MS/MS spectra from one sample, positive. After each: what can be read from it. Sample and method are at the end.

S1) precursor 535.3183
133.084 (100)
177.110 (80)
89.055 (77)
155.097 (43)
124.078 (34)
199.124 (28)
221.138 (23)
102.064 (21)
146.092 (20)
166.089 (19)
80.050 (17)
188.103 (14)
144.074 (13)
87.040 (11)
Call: Tentative composition C29H47N2O5S+. This ion alone may not settle the call. (p = 0.57). Elutes at 3.1 min.
Assigned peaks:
- 80.050 C5H6N+
- 166.089 C6H16NO2S+

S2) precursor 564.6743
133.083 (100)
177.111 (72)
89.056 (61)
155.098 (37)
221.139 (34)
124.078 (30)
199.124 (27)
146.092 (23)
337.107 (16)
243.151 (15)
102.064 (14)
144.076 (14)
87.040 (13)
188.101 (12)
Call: Fragments with one fitting formula: 102.064 C3H8N3O+. Elutes at 3.2 min.

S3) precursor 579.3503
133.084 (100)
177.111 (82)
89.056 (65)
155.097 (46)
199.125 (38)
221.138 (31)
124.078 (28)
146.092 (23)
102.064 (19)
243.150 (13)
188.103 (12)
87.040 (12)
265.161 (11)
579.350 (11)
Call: Tentative composition C32H51O9+. This ion alone may not settle the call. (p = 0.71). Elutes at 3.2 min.
Assigned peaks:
- 265.161 C12H25O6+
- 579.350 C32H51O9+ (precursor)

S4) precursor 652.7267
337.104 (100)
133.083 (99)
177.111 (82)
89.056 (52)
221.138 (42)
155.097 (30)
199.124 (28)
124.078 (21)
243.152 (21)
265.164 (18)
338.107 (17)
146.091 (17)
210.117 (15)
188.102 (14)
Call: Unknown. Elutes at 3.2 min.

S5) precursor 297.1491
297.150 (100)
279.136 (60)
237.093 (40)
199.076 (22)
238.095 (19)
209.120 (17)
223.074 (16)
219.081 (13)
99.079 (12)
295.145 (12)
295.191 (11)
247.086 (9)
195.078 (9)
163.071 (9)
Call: Tentative composition C19H21O3+. Elutes at 3.2 min.

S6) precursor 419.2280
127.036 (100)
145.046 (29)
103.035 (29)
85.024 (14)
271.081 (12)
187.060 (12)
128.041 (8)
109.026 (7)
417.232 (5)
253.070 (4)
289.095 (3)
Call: Tentative composition C20H35O9+. A better scan would help confirm this. Much of the strong signal is not assigned to this ion. Elutes at 3.2 min.

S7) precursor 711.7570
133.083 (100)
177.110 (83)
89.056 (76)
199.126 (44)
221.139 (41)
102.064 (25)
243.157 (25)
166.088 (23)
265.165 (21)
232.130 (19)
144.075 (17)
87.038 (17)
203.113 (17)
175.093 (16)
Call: Fragments with one fitting formula: 102.064 C3H8N3O+. Elutes at 3.3 min.

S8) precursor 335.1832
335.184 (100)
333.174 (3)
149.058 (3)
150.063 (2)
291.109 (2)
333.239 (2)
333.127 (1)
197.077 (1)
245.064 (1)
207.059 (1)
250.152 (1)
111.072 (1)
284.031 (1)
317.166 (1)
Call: Tentative composition C17H28NaO5+. This ion alone may not settle the call. Elutes at 3.3 min.

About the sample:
Organism: Homo sapiens
MS platform: maXis
Material: skin
Clinical group: healthy
Project: DrugMetabolism
Tags: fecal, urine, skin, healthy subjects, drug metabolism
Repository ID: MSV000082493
